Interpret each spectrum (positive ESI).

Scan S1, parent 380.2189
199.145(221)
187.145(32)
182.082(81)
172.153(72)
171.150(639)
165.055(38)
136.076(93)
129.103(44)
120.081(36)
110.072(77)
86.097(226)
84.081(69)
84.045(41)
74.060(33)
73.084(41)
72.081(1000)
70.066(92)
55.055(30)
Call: Likely Val-Val-Tyr, CC(C)C(N)C(=O)NC(C(=O)NC(Cc1ccc(O)cc1)C(=O)O)C(C)C or a close isomer (C19H29N3O5, [M+H]+). Class: Polypeptides. Confidence 0.70. RT = 101 s.
Ranked candidates for C19H29N3O5 [M+H]+: Val-Val-Tyr, CC(C)C(N)C(=O)NC(C(=O)NC(Cc1ccc(O)cc1)C(=O)O)C(C)C, p=0.70; something else, p=0.30

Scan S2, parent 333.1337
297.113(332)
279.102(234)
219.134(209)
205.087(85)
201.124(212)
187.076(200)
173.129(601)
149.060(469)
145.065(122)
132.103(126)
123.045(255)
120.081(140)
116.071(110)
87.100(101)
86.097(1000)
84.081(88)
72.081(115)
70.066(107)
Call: Losses from the precursor: 2 H2O to 297.113, 3 H2O to 279.102, C6H10O4 to 187.076. By mass alone: 173.129 C8H17N2O2+, 123.045 C7H7O2+, 86.097 C5H12N+. RT = 134 s

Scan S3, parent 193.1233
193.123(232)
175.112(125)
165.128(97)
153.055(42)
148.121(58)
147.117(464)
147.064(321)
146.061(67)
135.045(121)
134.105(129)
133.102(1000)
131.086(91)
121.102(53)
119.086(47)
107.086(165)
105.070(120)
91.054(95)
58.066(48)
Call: Losses from the precursor: H2O to 175.112, CH2O2 to 147.117, C2H4O2 to 133.102. [M+H-H2O]+ of C12H18O3, probably Jasmonic acid, CCC=CCC1C(=O)CCC1CC(=O)O. Confidence 0.74. RT = 129 s.
Ranked candidates for C12H18O3 [M+H-H2O]+: Jasmonic acid, CCC=CCC1C(=O)CCC1CC(=O)O, p=0.74; something else, p=0.26

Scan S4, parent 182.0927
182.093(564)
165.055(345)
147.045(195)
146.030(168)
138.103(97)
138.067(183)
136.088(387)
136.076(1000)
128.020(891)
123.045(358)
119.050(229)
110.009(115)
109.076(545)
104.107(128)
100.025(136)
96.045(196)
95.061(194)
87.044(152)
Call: Losses from the precursor: CH2O2 to 136.088. Likely formula C8H11N3O2 ([M+H]+, ion C8H12N3O2+). RT = 15 s

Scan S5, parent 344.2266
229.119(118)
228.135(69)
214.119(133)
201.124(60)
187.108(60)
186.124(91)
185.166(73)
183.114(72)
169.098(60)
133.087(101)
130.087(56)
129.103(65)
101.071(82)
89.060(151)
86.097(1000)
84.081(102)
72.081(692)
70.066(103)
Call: By mass alone: 89.060 C4H9O2+, 86.097 C5H12N+, 72.081 C4H10N+. RT = 110 s

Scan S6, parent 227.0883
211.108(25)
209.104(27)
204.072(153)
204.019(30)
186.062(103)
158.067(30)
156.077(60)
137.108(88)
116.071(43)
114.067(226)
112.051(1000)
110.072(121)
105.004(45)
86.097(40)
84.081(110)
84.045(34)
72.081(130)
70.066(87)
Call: By mass alone: 156.077 C6H10N3O2+, 114.067 C4H8N3O+, 112.051 C4H6N3O+. RT = 19 s

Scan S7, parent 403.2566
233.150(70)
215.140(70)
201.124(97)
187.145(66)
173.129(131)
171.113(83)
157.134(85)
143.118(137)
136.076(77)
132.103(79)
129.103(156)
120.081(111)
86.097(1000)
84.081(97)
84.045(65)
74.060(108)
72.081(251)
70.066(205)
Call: Likely formula C18H34N4O6 ([M+H]+, ion C18H35N4O6+). Confidence 0.86. RT = 122 s

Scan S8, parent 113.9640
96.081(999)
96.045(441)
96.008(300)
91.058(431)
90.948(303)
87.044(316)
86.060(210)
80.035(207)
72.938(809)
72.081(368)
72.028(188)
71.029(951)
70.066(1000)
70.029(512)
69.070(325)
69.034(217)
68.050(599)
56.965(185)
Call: No annotation. RT = 6 s

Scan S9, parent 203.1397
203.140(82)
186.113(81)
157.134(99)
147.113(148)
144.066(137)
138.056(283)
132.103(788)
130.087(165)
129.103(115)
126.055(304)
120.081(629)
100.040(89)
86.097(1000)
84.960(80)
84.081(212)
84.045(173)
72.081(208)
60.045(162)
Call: Losses from the precursor: C3H9N to 144.066. Likely formula C9H18N2O3 ([M+H]+, ion C9H19N2O3+). Class: Carboxylic acids and derivatives. Confidence 0.73. RT = 56 s.
Ranked candidates for C9H18N2O3 [M+H]+: 2-(3-aminopropanoylamino)-3-methylpentanoic acid, CCC(C)C(NC(=O)CCN)C(=O)O, p=0.10; something else, p=0.90

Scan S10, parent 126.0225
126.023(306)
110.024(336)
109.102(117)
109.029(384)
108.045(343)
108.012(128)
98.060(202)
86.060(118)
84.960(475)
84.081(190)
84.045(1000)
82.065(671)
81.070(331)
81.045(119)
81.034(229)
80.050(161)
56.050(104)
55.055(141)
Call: Losses from the precursor: H2O to 108.012. Ion formula C2H8NO3S+; adduct and structure open. Much of the strong signal is not assigned to this ion. RT = 127 s

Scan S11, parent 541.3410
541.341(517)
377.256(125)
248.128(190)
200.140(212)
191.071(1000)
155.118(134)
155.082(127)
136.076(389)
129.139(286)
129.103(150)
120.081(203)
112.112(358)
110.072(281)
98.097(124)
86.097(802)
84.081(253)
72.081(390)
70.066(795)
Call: Ion formula probably C30H45N4O5+. Confidence 0.63. RT = 128 s

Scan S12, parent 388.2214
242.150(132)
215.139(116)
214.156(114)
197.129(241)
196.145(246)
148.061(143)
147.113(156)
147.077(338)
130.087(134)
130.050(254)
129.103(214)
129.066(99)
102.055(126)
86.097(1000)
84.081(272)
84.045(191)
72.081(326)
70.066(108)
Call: [M+H]+ of C16H29N5O6; a weak lead is Gln-Leu-Gln, CC(C)CC(NC(=O)C(N)CCC(N)=O)C(=O)NC(CCC(N)=O)C(=O)O or something close to it. Class: Polypeptides. Confidence 0.51. RT = 27 s.
Ranked candidates for C16H29N5O6 [M+H]+: Gln-Leu-Gln, CC(C)CC(NC(=O)C(N)CCC(N)=O)C(=O)NC(CCC(N)=O)C(=O)O, p=0.15; something else, p=0.85

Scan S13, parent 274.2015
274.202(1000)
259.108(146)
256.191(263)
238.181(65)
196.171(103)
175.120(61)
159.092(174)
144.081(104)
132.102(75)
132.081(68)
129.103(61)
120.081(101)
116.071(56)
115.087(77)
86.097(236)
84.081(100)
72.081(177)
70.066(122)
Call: Losses from the precursor: H2O to 256.191, 2 H2O to 238.181. Likely formula C14H27NO4 ([M+H]+, ion C14H28NO4+). Confidence 0.77. RT = 79 s.
Ranked candidates for C14H27NO4 [M+H]+: CC1NC(CCCCCC(O)CC(=O)O)CCC1O (in silico), p=0.09; 2-(nonylamino)pentanedioic acid, CCCCCCCCCNC(CCC(=O)O)C(=O)O, p=0.04; something else, p=0.87

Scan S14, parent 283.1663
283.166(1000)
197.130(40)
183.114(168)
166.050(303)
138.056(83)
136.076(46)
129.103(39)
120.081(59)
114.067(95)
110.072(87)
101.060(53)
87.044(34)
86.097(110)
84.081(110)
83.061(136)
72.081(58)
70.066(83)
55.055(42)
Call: Ion formula probably C14H23N2O4+. Confidence 0.74. RT = 69 s

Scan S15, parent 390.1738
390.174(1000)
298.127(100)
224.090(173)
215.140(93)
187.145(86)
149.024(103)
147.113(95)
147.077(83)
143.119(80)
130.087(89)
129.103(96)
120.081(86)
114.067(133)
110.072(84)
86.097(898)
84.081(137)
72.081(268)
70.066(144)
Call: By mass alone: 86.097 C5H12N+, 72.081 C4H10N+, 70.066 C4H8N+. Tentative formulas, best first: C13H24N7O7+ (score 0.10, explains 96%). RT = 43 s

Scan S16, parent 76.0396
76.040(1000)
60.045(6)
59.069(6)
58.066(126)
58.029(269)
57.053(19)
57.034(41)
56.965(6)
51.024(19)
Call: Losses from the precursor: H2O to 58.029. Tentatively Glycine, NCC(=O)O (C2H5NO2, [M+H]+). This scan alone may not settle the call. Confidence 0.69. RT = 30 s.
Ranked candidates for C2H5NO2 [M+H]+: Glycine, NCC(=O)O, p=0.69; 2-hydroxyacetamide, NC(=O)CO, p=0.06; Acetohydroxamic acid, CC(=O)NO, p=0.05; something else, p=0.20

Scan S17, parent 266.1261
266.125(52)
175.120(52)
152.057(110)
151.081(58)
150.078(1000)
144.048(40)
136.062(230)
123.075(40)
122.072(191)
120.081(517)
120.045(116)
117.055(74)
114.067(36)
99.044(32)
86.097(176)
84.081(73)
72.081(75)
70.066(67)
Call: Ion formula probably C11H16N5O3+. Confidence 0.69. RT = 32 s

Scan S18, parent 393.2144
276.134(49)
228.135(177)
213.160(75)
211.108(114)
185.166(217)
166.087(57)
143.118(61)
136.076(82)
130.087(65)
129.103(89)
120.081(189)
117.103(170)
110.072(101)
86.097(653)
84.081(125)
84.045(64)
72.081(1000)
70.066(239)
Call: Likely Val-Gln-Phe, CC(C)C(N)C(=O)NC(CCC(N)=O)C(=O)NC(Cc1ccccc1)C(=O)O or a close isomer (C19H28N4O5, [M+H]+). Confidence 0.72. RT = 125 s.
Ranked candidates for C19H28N4O5 [M+H]+: Val-Gln-Phe, CC(C)C(N)C(=O)NC(CCC(N)=O)C(=O)NC(Cc1ccccc1)C(=O)O, p=0.72; something else, p=0.28

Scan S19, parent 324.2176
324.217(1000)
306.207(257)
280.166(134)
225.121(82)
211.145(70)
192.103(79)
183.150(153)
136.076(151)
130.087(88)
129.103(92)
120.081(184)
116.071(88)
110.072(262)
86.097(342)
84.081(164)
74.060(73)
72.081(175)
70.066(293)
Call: Losses from the precursor: H2O to 306.207. Likely formula C18H29NO4 ([M+H]+, ion C18H30NO4+). Confidence 0.71. RT = 104 s

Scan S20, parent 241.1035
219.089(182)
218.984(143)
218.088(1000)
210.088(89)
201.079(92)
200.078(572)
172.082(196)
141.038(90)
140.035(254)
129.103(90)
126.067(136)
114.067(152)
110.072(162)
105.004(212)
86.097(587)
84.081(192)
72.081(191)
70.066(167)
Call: By mass alone: 126.067 C5H8N3O+, 114.067 C4H8N3O+, 110.072 C5H8N3+. RT = 24 s

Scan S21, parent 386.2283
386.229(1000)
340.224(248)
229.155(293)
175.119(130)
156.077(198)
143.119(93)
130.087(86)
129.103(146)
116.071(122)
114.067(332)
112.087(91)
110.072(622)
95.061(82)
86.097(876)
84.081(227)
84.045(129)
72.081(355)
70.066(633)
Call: Losses from the precursor: CH2O2 to 340.224. Likely formula C18H31N3O6 ([M+H]+, ion C18H32N3O6+). Confidence 0.84. RT = 98 s

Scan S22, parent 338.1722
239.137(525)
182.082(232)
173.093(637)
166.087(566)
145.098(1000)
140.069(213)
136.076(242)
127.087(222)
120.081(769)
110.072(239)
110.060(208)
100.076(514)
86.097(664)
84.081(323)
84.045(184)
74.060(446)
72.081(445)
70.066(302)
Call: [M+H]+ of C16H23N3O5; a weak lead is Ala-Thr-Phe, CC(N)C(=O)NC(C(=O)NC(Cc1ccccc1)C(=O)O)C(C)O or something close to it. Confidence 0.52. RT = 96 s.
Ranked candidates for C16H23N3O5 [M+H]+: Ala-Thr-Phe, CC(N)C(=O)NC(C(=O)NC(Cc1ccccc1)C(=O)O)C(C)O, p=0.40; Thr-Ala-Phe, CC(NC(=O)C(N)C(C)O)C(=O)NC(Cc1ccccc1)C(=O)O, p=0.13; something else, p=0.47

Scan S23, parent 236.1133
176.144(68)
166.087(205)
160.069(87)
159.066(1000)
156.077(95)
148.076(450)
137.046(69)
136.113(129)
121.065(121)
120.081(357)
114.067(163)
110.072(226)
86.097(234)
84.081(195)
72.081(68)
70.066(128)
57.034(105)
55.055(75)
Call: Ion formula probably C9H18NO6+. Confidence 0.84. RT = 113 s

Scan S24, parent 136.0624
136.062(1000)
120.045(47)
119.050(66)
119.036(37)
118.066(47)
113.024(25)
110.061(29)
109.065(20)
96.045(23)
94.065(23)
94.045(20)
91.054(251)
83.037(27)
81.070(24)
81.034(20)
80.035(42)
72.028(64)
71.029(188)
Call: Losses from the precursor: NH3 to 119.036. Ion formula probably C5H6N5+. RT = 111 s

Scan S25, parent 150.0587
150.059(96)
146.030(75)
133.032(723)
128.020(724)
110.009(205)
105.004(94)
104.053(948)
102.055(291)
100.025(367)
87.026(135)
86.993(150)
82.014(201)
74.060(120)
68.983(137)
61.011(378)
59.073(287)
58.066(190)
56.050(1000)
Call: Losses from the precursor: NH3 to 133.032, CH2O2 to 104.053, CH4S to 102.055. [M+H]+ of C5H11NO2S, probably Methionine, CSCCC(N)C(=O)O. Class: Carboxylic acids and derivatives. Confidence 0.75. RT = 22 s.
Ranked candidates for C5H11NO2S [M+H]+: Methionine, CSCCC(N)C(=O)O, p=0.75; something else, p=0.25

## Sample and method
Organism: Mus musculus
Acquired on: Q-Exactive
Sample: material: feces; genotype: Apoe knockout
Title: ApoEKO IHC mousegut
Repository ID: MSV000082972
